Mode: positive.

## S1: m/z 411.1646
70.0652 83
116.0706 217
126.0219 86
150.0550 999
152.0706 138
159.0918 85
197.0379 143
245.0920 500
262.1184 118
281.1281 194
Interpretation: Ion C21H23N4O5+, likely [M+H]+ of C21H22N4O5; structure open. Estimated probability 0.77. RT = 3.2 min.
Chance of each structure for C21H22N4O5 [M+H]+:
Cc1ncc(CO)c(C2NC(C(=O)NCC(=O)O)Cc3c2[nH]c2ccccc32)c1O (in silico), p=10%
not listed, p=90%
Peak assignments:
70.0652 C4H8N+
116.0706 C5H10NO2+
150.0550 C8H8NO2+
152.0706 C8H10NO2+
159.0918 C10H11N2+
245.0920 C13H13N2O3+
262.1184 C13H16N3O3+
281.1281 C17H17N2O2+

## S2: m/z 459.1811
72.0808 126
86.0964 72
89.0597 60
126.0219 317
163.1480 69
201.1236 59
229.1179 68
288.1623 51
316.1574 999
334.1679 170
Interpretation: Ion C17H35N2O8S2+, likely [M+H]+ of C17H34N2O8S2; structure open. Estimated probability 0.90. RT = 3.2 min.
Chance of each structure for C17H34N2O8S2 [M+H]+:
O=C(CCCCCCCCCCCC(=O)NCCS(=O)(=O)O)NCCS(=O)(=O)O (in silico), p=20%
not listed, p=80%
Peak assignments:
72.0808 C4H10N+
86.0964 C5H12N+
89.0597 C4H9O2+
126.0219 C2H8NO3S+
163.1480 C12H19+
201.1236 C9H17N2O3+
229.1179 C10H17N2O4+
288.1623 C14H26NO3S+
316.1574 C15H26NO4S+
334.1679 C15H28NO5S+

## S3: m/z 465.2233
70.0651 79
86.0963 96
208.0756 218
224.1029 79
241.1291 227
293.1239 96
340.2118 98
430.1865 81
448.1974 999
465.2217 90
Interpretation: Tentative composition C24H29N6O4+. Estimated probability 0.77. RT = 3.3 min.
Peak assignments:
70.0651 C4H8N+
86.0963 C5H12N+
208.0756 C14H10NO+
224.1029 C10H14N3O3+
241.1291 C10H17N4O3+
293.1239 C13H17N4O4+
430.1865 C24H24N5O3+
448.1974 C24H26N5O4+
465.2217 C24H29N6O4+ precursor

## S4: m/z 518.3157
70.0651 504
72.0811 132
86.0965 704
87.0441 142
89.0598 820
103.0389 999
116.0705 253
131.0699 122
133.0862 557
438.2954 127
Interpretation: Tentative composition C22H48NO12+. This spectrum alone may not be enough to confirm it. Estimated probability 0.71. RT = 3.3 min.
Peak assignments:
87.0441 C4H7O2+
89.0598 C4H9O2+
103.0389 C4H7O3+
131.0699 C6H11O3+
133.0862 C6H13O3+

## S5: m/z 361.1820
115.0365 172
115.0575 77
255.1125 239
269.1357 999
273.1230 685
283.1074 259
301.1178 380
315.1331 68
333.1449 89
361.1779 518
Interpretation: No confident formula. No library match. RT = 3.3 min

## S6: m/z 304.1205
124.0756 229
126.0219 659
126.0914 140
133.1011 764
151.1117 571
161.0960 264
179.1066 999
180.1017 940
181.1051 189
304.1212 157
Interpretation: A weak lead: FA 11:3;O amide of taurine, C13H21NO5S, [M+H]+. Estimated probability 0.55. RT = 3.4 min.
Peak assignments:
124.0756 C7H10NO+
126.0219 C2H8NO3S+
126.0914 C7H12NO+
133.1011 C10H13+
151.1117 C10H15O+
161.0960 C11H13O+
179.1066 C11H15O2+
180.1017 C10H14NO2+
304.1212 C13H22NO5S+ precursor

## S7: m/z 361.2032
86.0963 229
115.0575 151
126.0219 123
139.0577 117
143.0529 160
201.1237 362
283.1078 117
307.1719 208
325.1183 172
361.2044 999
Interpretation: Precursor loses 3 H2O to 307.1719. Fragments with one fitting formula: 86.0963 C5H12N+. Possible markers: 86.0963 (leucine or isoleucine immonium). No confident formula. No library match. RT = 3.4 min

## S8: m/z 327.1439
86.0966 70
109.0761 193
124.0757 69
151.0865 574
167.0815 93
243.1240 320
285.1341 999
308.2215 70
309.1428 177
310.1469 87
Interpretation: Tentative composition C17H19N4O3+. Estimated probability 0.59. RT = 3.4 min.
Chance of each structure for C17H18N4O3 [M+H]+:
N-[4-[(4-acetamidophenyl)carbamoylamino]phenyl]acetamide, CC(=O)Nc1ccc(NC(=O)Nc2ccc(NC(C)=O)cc2)cc1, p=39%
not listed, p=61%
Peak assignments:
86.0966 C5H12N+
109.0761 C6H9N2+
124.0757 C7H10NO+
151.0865 C8H11N2O+
167.0815 C8H11N2O2+
243.1240 C13H15N4O+
285.1341 C15H17N4O2+

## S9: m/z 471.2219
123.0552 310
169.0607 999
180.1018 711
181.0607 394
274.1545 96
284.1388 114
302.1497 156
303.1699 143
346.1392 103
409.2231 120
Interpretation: Ion C24H31N4O6+, likely [M+H]+ of C24H30N4O6; structure open. Estimated probability 0.71. RT = 3.5 min.
Peak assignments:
123.0552 C6H7N2O+
169.0607 C7H9N2O3+
180.1018 C10H14NO2+
181.0607 C8H9N2O3+
274.1545 C15H20N3O2+
284.1388 C16H18N3O2+
302.1497 C16H20N3O3+
303.1699 C17H23N2O3+
346.1392 C17H20N3O5+
409.2231 C23H29N4O3+

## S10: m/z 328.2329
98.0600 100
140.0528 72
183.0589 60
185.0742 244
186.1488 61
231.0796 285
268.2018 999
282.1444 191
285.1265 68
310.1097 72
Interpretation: Fragments with one fitting formula: 98.0600 C5H8NO+. No confident formula. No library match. RT = 3.5 min

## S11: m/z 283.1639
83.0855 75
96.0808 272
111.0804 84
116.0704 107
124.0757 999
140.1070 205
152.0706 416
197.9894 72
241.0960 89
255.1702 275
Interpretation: Precursor loses CO to 255.1702. Tentative formulas, best first: C14H23N2O4+ (92% of fragment height). The first would be C14H22N2O4 as [M+H]+. Assuming C14H23N2O4+: fragments: 255.1702 C13H23N2O3+, 152.0706 C8H10NO2+, 140.1070 C8H14NO+, 124.0757 C7H10NO+, 116.0704 C5H10NO2+, 111.0804 C7H11O+, 96.0808 C6H10N+, 83.0855 C6H11+. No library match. RT = 3.6 min

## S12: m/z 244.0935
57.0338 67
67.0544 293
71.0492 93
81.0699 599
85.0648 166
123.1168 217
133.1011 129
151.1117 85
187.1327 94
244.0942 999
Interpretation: Fragments with one fitting formula: 151.1117 C10H15O+, 133.1011 C10H13+, 85.0648 C5H9O+, 81.0699 C6H9+, 71.0492 C4H7O+, 67.0544 C5H7+, 57.0338 C3H5O+. No confident formula. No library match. RT = 3.6 min

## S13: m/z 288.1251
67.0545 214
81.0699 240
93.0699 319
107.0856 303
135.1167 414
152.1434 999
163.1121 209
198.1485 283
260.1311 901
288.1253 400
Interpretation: Tentative composition C13H22NO4S+. Estimated probability 0.78. RT = 3.7 min.
Peak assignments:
67.0545 C5H7+
81.0699 C6H9+
93.0699 C7H9+
107.0856 C8H11+
135.1167 C10H15+
152.1434 C10H18N+
163.1121 C11H15O+
198.1485 C11H20NO2+
260.1311 C12H22NO3S+
288.1253 C13H22NO4S+ precursor

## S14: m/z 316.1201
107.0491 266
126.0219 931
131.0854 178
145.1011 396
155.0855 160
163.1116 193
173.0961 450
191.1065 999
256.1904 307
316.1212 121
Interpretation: Ion C14H22NO5S+, likely [M+H]+ of C14H21NO5S; structure open. Estimated probability 0.82. RT = 3.7 min.
Peak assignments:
107.0491 C7H7O+
126.0219 C2H8NO3S+
131.0854 C10H11+
145.1011 C11H13+
155.0855 C12H11+
163.1116 C11H15O+
173.0961 C12H13O+
191.1065 C12H15O2+
316.1212 C14H22NO5S+ precursor

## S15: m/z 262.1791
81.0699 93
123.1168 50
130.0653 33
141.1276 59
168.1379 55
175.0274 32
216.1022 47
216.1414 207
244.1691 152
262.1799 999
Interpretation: The ion is C16H24NO2+. Estimated probability 0.95. RT = 3.7 min.
Chance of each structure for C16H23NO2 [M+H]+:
Serratidine, CC1CC2(O)CC(=O)C3CCCN4CCC=C2C34C1, p=13%
CC1CC2(O)CC(=O)C3=CCCN4CCCC2C34C1, p=12%
CC1=CC2(O)CC(=O)C3CCCN4CCCC2C34C1 (in silico), p=3%
not listed, p=72%
Peak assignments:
81.0699 C6H9+
123.1168 C9H15+
130.0653 C9H8N+
141.1276 C9H17O+
168.1379 C10H18NO+
244.1691 C16H22NO+
262.1799 C16H24NO2+ precursor

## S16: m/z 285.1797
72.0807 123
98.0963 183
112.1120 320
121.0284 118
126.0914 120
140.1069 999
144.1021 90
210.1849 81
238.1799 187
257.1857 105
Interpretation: Tentative composition C14H25N2O4+. Estimated probability 0.68. RT = 3.8 min.
Peak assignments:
72.0807 C4H10N+
98.0963 C6H12N+
112.1120 C7H14N+
121.0284 C7H5O2+
126.0914 C7H12NO+
140.1069 C8H14NO+
144.1021 C7H14NO2+
210.1849 C13H24NO+
257.1857 C13H25N2O3+

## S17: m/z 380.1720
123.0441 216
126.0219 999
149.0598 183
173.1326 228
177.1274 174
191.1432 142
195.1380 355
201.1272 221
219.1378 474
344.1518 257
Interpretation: Ion C16H30NO7S+, likely [M+H]+ of C16H29NO7S; structure open. Estimated probability 0.73. RT = 3.9 min.
Peak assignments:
123.0441 C7H7O2+
126.0219 C2H8NO3S+
149.0598 C9H9O2+
173.1326 C13H17+
177.1274 C12H17O+
191.1432 C13H19O+
195.1380 C12H19O2+
201.1272 C14H17O+
219.1378 C14H19O2+
344.1518 C16H26NO5S+

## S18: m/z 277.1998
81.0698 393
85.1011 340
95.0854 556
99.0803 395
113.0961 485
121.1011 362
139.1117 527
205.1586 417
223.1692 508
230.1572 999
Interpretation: Ion C14H29O5+, likely [M+H]+ of C14H28O5; structure open. Estimated probability 0.95. RT = 4.0 min.
Peak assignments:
81.0698 C6H9+
85.1011 C6H13+
95.0854 C7H11+
99.0803 C6H11O+
113.0961 C7H13O+
121.1011 C9H13+
139.1117 C9H15O+
205.1586 C14H21O+
223.1692 C14H23O2+

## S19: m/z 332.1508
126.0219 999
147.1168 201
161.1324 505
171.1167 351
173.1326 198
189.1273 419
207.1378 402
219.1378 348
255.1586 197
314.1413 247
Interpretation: Precursor loses H2O to 314.1413. Tentative formulas, best first: C15H26NO5S+ (100% of fragment height). The first would be C15H25NO5S as [M+H]+. Assuming C15H26NO5S+: fragments: 314.1413 C15H24NO4S+, 255.1586 C14H23O4+, 219.1378 C14H19O2+, 207.1378 C13H19O2+, 189.1273 C13H17O+, 173.1326 C13H17+, 171.1167 C13H15+, 161.1324 C12H17+, 147.1168 C11H15+, 126.0219 C2H8NO3S+. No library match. RT = 4.1 min

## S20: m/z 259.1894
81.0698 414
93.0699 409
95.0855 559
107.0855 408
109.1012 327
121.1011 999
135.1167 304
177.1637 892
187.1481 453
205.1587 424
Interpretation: Ion C14H27O4+, likely [M+H]+ of C14H26O4; structure open. Estimated probability 0.89. RT = 4.2 min.
Peak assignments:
81.0698 C6H9+
93.0699 C7H9+
95.0855 C7H11+
107.0855 C8H11+
109.1012 C8H13+
121.1011 C9H13+
135.1167 C10H15+
177.1637 C13H21+
187.1481 C14H19+
205.1587 C14H21O+

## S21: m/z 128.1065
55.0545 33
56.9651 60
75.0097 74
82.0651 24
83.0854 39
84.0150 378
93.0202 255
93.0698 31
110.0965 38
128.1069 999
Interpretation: Tentative composition C7H14NO+. RT = 4.5 min

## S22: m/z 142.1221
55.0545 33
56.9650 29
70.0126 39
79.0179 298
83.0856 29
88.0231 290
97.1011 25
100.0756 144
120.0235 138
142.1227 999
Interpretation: Tentative composition C8H16NO+. This spectrum alone may not be enough to confirm it. RT = 4.8 min

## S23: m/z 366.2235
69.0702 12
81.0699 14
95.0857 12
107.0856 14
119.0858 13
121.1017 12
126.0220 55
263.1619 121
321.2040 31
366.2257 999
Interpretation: Ion C18H33NNaO5+, likely [M+Na]+ of C18H33NO5; structure open. This ion alone may not settle the call. Estimated probability 0.87. RT = 4.8 min.
Peak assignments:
69.0702 C5H9+
81.0699 C6H9+
95.0857 C7H11+
107.0856 C8H11+
119.0858 C9H11+
121.1017 C9H13+
263.1619 C14H24NaO3+
321.2040 C17H30NaO4+
366.2257 C18H33NNaO5+ precursor

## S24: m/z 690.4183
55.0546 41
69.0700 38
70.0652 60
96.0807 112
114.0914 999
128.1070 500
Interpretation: Tentative formulas, best first: C38H60NO10+ (100% of fragment height). Assuming C38H60NO10+: peaks explained: 128.1070 C7H14NO+, 114.0914 C6H12NO+, 96.0807 C6H10N+, 70.0652 C4H8N+, 55.0546 C4H7+. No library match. RT = 5.0 min

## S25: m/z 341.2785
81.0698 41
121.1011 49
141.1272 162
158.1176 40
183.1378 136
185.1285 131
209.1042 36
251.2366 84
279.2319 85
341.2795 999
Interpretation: Tentative formulas, best first: C19H37N2O3+ (92% of fragment height). The first would be C19H36N2O3 as [M+H]+. Assuming C19H37N2O3+: peaks explained: 279.2319 C18H31O2+, 251.2366 C17H31O+, 185.1285 C9H17N2O2+, 183.1378 C11H19O2+, 158.1176 C8H16NO2+, 141.1272 C9H17O+, 121.1011 C9H13+, 81.0698 C6H9+. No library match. RT = 5.1 min

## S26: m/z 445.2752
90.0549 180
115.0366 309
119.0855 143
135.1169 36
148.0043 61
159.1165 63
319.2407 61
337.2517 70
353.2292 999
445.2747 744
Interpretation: Fragments with one fitting formula: 159.1165 C12H15+, 119.0855 C9H11+, 90.0549 C3H8NO2+. No confident formula. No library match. RT = 5.2 min

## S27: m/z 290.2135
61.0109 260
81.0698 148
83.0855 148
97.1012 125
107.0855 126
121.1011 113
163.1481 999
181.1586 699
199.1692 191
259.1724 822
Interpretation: Tentative composition C15H32NO2S+. Estimated probability 0.54. RT = 5.2 min.
Peak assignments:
61.0109 C2H5S+
81.0698 C6H9+
83.0855 C6H11+
97.1012 C7H13+
107.0855 C8H11+
121.1011 C9H13+
163.1481 C12H19+
181.1586 C12H21O+
199.1692 C12H23O2+
259.1724 C14H27O2S+

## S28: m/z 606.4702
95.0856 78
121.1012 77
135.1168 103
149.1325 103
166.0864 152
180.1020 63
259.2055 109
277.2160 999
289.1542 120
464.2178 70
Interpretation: Fragments with one fitting formula: 166.0864 C9H12NO2+, 149.1325 C11H17+, 135.1168 C10H15+, 121.1012 C9H13+, 95.0856 C7H11+. No confident formula. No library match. RT = 5.2 min

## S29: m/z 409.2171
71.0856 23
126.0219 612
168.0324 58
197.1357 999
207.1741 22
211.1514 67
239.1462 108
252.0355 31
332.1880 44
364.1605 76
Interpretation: Tentative formulas, best first: C18H37N2O4S2+ (100% of fragment height). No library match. RT = 5.3 min

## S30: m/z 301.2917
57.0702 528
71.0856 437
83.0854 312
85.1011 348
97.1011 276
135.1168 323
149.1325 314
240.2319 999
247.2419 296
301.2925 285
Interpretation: The ion is C18H38NO2+. What was isolated is the M+1 isotope of that ion. Estimated probability 0.91. RT = 5.3 min

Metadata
Organism: Panthera tigris
Instrument: Q Exactive
Study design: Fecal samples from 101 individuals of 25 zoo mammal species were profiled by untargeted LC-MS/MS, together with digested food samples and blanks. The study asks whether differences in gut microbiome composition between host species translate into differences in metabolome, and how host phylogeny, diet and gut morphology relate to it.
Extract: 50% methanol
Material: feces
Method: LC-MS/MS, Q Exactive, DDA
Project: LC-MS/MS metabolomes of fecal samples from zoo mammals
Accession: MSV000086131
